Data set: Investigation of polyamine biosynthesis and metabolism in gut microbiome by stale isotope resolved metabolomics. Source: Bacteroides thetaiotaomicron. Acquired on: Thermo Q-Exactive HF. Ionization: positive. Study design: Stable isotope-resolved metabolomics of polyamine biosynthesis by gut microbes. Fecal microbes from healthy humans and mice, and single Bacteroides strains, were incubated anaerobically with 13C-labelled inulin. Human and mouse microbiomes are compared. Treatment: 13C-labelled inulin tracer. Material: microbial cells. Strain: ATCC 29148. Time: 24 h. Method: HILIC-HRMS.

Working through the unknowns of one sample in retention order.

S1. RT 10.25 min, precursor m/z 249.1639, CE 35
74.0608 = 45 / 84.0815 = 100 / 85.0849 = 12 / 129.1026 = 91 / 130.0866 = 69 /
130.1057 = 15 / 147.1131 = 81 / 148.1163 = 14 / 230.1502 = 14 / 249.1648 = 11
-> C10H22N3O4+; most likely C10H21N3O4 as [M+H]+. No structure assigned. The selected precursor is its M+1 isotope peak. Confidence 0.84.

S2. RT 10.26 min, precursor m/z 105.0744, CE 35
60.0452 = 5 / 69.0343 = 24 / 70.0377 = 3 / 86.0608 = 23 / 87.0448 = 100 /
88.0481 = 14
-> [M+H]+ of C4H9NO2; best candidate, uncertain: gamma-Aminobutyric acid, NCCCC(=O)O. The selected precursor is its M+1 isotope peak. Confidence 0.56.

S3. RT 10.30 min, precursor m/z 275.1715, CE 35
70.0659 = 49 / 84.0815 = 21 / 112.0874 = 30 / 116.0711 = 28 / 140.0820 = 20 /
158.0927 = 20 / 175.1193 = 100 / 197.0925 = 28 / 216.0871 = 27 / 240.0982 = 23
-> Best ion formula, uncertain: C11H23N4O4+. Another ion of the same compound would help confirm this. Confidence 0.83. The spectrum may be mixed.
Peaks:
m/z 197.0925 C9H13N2O3+ (C2H10N2O lost)
m/z 175.1193 C6H15N4O2+
m/z 158.0927 C6H12N3O2+
m/z 140.0820 C6H10N3O+
m/z 116.0711 C5H10NO2+
m/z 112.0874 C5H10N3+
m/z 84.0815 C5H10N+
m/z 70.0659 C4H8N+

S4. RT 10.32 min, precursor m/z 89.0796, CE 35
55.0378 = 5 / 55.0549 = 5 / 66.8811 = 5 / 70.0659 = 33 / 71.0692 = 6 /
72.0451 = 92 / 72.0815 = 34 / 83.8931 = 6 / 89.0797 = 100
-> Formula: undetermined. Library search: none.

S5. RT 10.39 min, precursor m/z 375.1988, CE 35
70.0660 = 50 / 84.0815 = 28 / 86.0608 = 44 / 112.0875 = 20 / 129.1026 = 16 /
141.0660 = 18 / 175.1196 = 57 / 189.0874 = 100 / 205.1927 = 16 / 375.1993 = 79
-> Best ion formula, uncertain: C14H27N6O6+. Confidence 0.81.
Peaks:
m/z 375.1993 C14H27N6O6+ (precursor)
m/z 205.1927 C10H25N2O2+
m/z 189.0874 C7H13N2O4+
m/z 175.1196 C6H15N4O2+
m/z 141.0660 C6H9N2O2+
m/z 129.1026 C6H13N2O+
m/z 112.0875 C5H10N3+
m/z 86.0608 C4H8NO+
m/z 84.0815 C5H10N+
m/z 70.0660 C4H8N+

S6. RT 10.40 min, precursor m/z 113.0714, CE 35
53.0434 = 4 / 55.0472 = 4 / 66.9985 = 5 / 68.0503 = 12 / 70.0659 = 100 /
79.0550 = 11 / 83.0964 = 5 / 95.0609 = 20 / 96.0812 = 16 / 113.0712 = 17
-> C5H9N2O+; most likely C5H8N2O as [M+H]+. No structure assigned. Confidence 0.75.
Peaks:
m/z 113.0712 C5H9N2O+ (precursor)
m/z 95.0609 C5H7N2+ (H2O lost)
m/z 70.0659 C4H8N+ (HNCO lost)
m/z 68.0503 C4H6N+ (CH3NO lost)

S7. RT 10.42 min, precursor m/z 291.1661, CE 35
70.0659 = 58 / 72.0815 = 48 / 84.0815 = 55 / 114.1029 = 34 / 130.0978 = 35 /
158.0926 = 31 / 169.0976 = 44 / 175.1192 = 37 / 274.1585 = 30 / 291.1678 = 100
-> Ranked ion formulas (unconfirmed): C11H23N4O5+, score 0.81. The first would be C11H22N4O5 as [M+H]+. Assuming C11H23N4O5+: fragments: 175.1192 C6H15N4O2+, 169.0976 C8H13N2O2+, 158.0926 C6H12N3O2+, 130.0978 C5H12N3O+, 114.1029 C5H12N3+, 84.0815 C5H10N+, 72.0815 C4H10N+, 70.0659 C4H8N+. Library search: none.

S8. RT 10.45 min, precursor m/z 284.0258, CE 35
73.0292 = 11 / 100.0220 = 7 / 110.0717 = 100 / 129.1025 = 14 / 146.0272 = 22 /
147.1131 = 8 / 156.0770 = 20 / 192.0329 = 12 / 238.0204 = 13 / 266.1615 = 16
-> Ranked ion formulas (unconfirmed): C11H11ClN3O2S+, score 0.85. The first would be C11H10ClN3O2S as [M+H]+. Assuming C11H11ClN3O2S+: main product ions: 238.0204 C10H9ClN3S+, 192.0329 C9H7ClN3+, 146.0272 C5H8NO2S+, 110.0717 C5H8N3+, 100.0220 C4H6NS+, 73.0292 C3H5O2+. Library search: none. The spectrum may be mixed.

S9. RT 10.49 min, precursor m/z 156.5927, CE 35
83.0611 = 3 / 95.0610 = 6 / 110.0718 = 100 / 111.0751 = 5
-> Formula: undetermined. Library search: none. The spectrum may be mixed.

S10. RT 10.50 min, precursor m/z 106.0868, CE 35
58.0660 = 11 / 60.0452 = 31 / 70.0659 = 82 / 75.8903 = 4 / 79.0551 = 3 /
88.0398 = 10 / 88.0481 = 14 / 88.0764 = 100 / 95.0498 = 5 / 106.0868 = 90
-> [M+H]+ of C4H11NO2; probably Diethanolamine, OCCNCCO or a near isomer. Confidence 0.85.
Structure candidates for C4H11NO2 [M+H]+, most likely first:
Diethanolamine, OCCNCCO 0.45
something else 0.55
Peaks:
m/z 106.0868 C4H12NO2+ (precursor)
m/z 88.0764 C4H10NO+ (H2O lost)
m/z 70.0659 C4H8N+ (2 H2O lost)
m/z 60.0452 C2H6NO+ (C2H6O lost)
m/z 58.0660 C3H8N+ (CH4O2 lost)

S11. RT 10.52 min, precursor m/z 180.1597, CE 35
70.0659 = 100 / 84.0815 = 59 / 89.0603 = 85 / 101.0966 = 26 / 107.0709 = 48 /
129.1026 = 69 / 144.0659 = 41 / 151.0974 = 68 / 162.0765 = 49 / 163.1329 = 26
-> Best ion formula, uncertain: C8H22NO3+. Confidence 0.79. The spectrum may be mixed.
Peaks:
m/z 163.1329 C8H19O3+ (NH3 lost)
m/z 107.0709 C4H11O3+ (C4H11N lost)
m/z 101.0966 C6H13O+ (C2H9NO2 lost)
m/z 89.0603 C4H9O2+ (C4H13NO lost)
m/z 84.0815 C5H10N+ (C3H12O3 lost)
m/z 70.0659 C4H8N+

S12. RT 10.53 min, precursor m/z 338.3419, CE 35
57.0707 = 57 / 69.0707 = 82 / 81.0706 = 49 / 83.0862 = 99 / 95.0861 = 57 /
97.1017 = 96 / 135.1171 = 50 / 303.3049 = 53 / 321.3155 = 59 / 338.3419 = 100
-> C22H44NO+; most likely C22H43NO as [M+H]+. No structure assigned. Class: Fatty Acyls. Confidence 0.96.
Peaks:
m/z 338.3419 C22H44NO+ (precursor)
m/z 321.3155 C22H41O+ (NH3 lost)
m/z 303.3049 C22H39+ (H2O + NH3 lost)
m/z 135.1171 C10H15+
m/z 97.1017 C7H13+
m/z 95.0861 C7H11+
m/z 83.0862 C6H11+
m/z 81.0706 C6H9+
m/z 69.0707 C5H9+
m/z 57.0707 C4H9+

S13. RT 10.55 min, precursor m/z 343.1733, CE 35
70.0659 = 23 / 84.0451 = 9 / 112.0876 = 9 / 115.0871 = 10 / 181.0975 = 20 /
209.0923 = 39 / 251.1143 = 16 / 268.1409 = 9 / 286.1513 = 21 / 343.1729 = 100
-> C13H23N6O5+; most likely C13H22N6O5 as [M+H]+. No structure assigned. Confidence 0.81.
Peaks:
m/z 343.1729 C13H23N6O5+ (precursor)
m/z 286.1513 C11H20N5O4+ (C2H3NO lost)
m/z 268.1409 C11H18N5O3+ (C2H5NO2 lost)
m/z 251.1143 C11H15N4O3+ (C2H8N2O2 lost)
m/z 209.0923 C10H13N2O3+
m/z 181.0975 C9H13N2O2+
m/z 115.0871 C5H11N2O+
m/z 112.0876 C5H10N3+
m/z 84.0451 C4H6NO+
m/z 70.0659 C4H8N+

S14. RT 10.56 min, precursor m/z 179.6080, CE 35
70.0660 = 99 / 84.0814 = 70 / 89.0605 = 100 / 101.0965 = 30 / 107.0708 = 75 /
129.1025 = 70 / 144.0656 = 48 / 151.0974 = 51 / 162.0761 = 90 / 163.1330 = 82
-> Formula: undetermined. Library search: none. The spectrum may be mixed.

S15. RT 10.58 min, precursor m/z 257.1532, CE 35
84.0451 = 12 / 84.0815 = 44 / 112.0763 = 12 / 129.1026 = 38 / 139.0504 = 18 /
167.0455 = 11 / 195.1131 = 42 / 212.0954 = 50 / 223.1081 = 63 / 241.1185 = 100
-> Losses from the precursor: C2H7N to 212.0954. Small ions: 84.0815 C5H10N+. Formula: undetermined. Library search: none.

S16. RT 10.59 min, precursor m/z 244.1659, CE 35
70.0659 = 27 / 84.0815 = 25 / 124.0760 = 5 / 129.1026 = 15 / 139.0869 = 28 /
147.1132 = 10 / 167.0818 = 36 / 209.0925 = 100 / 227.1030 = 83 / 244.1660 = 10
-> Best ion formula, uncertain: C11H22N3O3+. This spectrum alone may not be enough to confirm it. The spectrum may be mixed.

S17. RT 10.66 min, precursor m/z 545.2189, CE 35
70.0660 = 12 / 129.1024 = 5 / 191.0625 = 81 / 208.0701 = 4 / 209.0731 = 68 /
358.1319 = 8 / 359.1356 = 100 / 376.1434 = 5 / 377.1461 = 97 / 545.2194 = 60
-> Small ions: 129.1024 C6H13N2O+, 70.0660 C4H8N+. Formula: undetermined. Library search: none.

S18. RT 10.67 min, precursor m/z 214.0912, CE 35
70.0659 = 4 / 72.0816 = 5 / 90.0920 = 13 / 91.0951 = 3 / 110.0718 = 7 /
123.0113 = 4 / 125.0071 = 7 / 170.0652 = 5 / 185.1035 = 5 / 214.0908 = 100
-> Small ions: 90.0920 C4H12NO+, 72.0816 C4H10N+, 70.0659 C4H8N+. Formula: undetermined. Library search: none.

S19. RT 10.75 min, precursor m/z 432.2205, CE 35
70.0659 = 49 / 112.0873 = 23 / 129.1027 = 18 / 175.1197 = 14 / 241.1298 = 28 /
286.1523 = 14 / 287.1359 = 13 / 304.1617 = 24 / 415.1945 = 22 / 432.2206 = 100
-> Best ion formula, uncertain: C16H30N7O7+. This spectrum alone may not be enough to confirm it. Confidence 0.65.
Peaks:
m/z 432.2206 C16H30N7O7+ (precursor)
m/z 415.1945 C16H27N6O7+ (NH3 lost)
m/z 287.1359 C11H19N4O5+
m/z 286.1523 C11H20N5O4+
m/z 175.1197 C6H15N4O2+
m/z 129.1027 C6H13N2O+
m/z 112.0873 C5H10N3+
m/z 70.0659 C4H8N+

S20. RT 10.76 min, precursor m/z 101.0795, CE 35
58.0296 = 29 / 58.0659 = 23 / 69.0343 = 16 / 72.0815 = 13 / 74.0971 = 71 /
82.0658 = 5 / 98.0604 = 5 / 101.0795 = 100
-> Formula: undetermined. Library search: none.

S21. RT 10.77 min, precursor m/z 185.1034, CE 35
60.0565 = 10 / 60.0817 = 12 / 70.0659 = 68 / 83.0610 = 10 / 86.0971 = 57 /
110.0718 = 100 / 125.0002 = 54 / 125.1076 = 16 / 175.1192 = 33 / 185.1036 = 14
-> Best ion formula, uncertain: C7H13N4O2+. Confidence 0.80.
Peaks:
m/z 185.1036 C7H13N4O2+ (precursor)
m/z 110.0718 C5H8N3+ (C2H5NO2 lost)
m/z 86.0971 C5H12N+ (C2HN3O2 lost)
m/z 83.0610 C4H7N2+
m/z 70.0659 C4H8N+
m/z 60.0817 C3H10N+

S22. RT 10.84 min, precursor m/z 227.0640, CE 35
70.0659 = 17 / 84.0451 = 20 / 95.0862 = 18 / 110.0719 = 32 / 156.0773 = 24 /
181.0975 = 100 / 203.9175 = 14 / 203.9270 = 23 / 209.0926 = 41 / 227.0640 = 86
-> Composition C7H12N2NaO5+; not identified further. Another ion of the same compound would help confirm this.

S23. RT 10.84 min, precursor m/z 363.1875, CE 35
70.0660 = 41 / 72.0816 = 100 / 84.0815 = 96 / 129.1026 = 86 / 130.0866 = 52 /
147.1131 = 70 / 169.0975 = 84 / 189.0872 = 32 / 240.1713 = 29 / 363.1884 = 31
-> Best ion formula, uncertain: C14H27N4O7+. Confidence 0.61.
Structure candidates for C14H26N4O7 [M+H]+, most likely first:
Ser-Glu-Lys, NCCCCC(NC(=O)C(CCC(=O)O)NC(=O)C(N)CO)C(=O)O 0.15
Asp-Thr-Lys, CC(O)C(NC(=O)C(N)CC(=O)O)C(=O)NC(CCCCN)C(=O)O 0.06
Lys-Ser-Glu, NCCCCC(N)C(=O)NC(CO)C(=O)NC(CCC(=O)O)C(=O)O 0.04
glutamylseryllysine, NCCCCC(NC(=O)C(CO)NC(=O)C(N)CCC(=O)O)C(=O)O 0.04
something else 0.71
Peaks:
m/z 363.1884 C14H27N4O7+ (precursor)
m/z 240.1713 C12H22N3O2+
m/z 189.0872 C7H13N2O4+
m/z 169.0975 C8H13N2O2+
m/z 147.1131 C6H15N2O2+
m/z 130.0866 C6H12NO2+
m/z 129.1026 C6H13N2O+
m/z 84.0815 C5H10N+
m/z 72.0816 C4H10N+
m/z 70.0660 C4H8N+

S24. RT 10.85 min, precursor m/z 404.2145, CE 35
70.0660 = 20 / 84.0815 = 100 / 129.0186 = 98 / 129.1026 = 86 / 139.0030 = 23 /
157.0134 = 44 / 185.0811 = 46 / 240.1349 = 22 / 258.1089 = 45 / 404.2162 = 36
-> Best ion formula, uncertain: C16H30N5O7+. This spectrum alone may not be enough to confirm it. Confidence 0.79.
Peaks:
m/z 404.2162 C16H30N5O7+ (precursor)
m/z 258.1089 C10H16N3O5+
m/z 240.1349 C11H18N3O3+
m/z 185.0811 C9H13O4+
m/z 157.0134 C6H5O5+
m/z 129.1026 C6H13N2O+
m/z 129.0186 C5H5O4+
m/z 84.0815 C5H10N+
m/z 70.0660 C4H8N+

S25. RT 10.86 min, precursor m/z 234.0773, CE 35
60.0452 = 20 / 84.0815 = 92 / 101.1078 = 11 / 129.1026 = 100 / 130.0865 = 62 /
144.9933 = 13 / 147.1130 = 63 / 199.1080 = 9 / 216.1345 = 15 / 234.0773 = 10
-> Composition C7H17NNaO4S+; not identified further. Another ion of the same compound would help confirm this. The spectrum may be mixed.

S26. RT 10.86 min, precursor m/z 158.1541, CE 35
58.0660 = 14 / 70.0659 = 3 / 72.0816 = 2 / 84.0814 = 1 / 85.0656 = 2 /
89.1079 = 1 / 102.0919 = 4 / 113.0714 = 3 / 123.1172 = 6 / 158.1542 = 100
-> [M+H]+ of C9H19NO; a weak lead is 2,2,6,6-Tetramethyl-4-piperidinol, CC1(C)CC(O)CC(C)(C)N1 or something close to it. Confidence 0.51.
Structure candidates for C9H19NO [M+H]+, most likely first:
2,2,6,6-Tetramethyl-4-piperidinol, CC1(C)CC(O)CC(C)(C)N1 0.42
something else 0.58
Peaks:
m/z 158.1542 C9H20NO+ (precursor)
m/z 123.1172 C9H15+ (H2O + NH3 lost)
m/z 102.0919 C5H12NO+ (C4H8 lost)
m/z 85.0656 C5H9O+ (C4H11N lost)
m/z 84.0814 C5H10N+ (C4H10O lost)
m/z 72.0816 C4H10N+ (C5H10O lost)
m/z 70.0659 C4H8N+ (C5H12O lost)
m/z 58.0660 C3H8N+

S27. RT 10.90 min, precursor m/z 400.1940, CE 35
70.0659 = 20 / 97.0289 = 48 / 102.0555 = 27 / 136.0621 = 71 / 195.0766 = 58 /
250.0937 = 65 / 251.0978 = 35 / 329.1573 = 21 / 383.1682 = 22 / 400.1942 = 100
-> Best ion formula, uncertain: C15H26N7O6+. Another ion of the same compound would help confirm this. Confidence 0.86.
Peaks:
m/z 400.1942 C15H26N7O6+ (precursor)
m/z 383.1682 C15H23N6O6+ (NH3 lost)
m/z 329.1573 C12H21N6O5+ (C3H5NO lost)
m/z 250.0937 C10H12N5O3+
m/z 195.0766 C9H11N2O3+
m/z 136.0621 C5H6N5+
m/z 102.0555 C4H8NO2+
m/z 97.0289 C5H5O2+
m/z 70.0659 C4H8N+

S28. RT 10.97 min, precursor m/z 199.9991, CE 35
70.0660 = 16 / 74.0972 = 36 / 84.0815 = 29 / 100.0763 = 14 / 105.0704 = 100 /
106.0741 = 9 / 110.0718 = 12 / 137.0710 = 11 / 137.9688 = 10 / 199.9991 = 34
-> Composition C5H7NNaO4S+; not identified further. Another ion of the same compound would help confirm this. Much of the strong signal is not assigned to this ion.

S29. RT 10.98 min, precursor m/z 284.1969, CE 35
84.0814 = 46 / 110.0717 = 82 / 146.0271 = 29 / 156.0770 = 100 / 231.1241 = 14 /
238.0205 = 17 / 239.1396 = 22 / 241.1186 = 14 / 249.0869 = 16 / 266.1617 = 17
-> Best ion formula, uncertain: C14H26N3O3+. Confidence 0.64.
Peaks:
m/z 239.1396 C12H19N2O3+ (C2H7N lost)
m/z 156.0770 C6H10N3O2+
m/z 110.0717 C5H8N3+
m/z 84.0814 C5H10N+

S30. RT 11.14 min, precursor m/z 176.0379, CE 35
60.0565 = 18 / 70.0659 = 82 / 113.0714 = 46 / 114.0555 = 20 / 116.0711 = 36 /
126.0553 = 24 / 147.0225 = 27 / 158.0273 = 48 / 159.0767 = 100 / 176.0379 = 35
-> Best ion formula, uncertain: C6H10NO3S+. This spectrum alone may not be enough to confirm it. Confidence 0.71. The spectrum may be mixed.
Peaks:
m/z 176.0379 C6H10NO3S+ (precursor)
m/z 158.0273 C6H8NO2S+ (H2O lost)
m/z 126.0553 C6H8NO2+ (H2OS lost)
m/z 116.0711 C5H10NO2+ (COS lost)
m/z 114.0555 C5H8NO2+ (CH2OS lost)
m/z 70.0659 C4H8N+
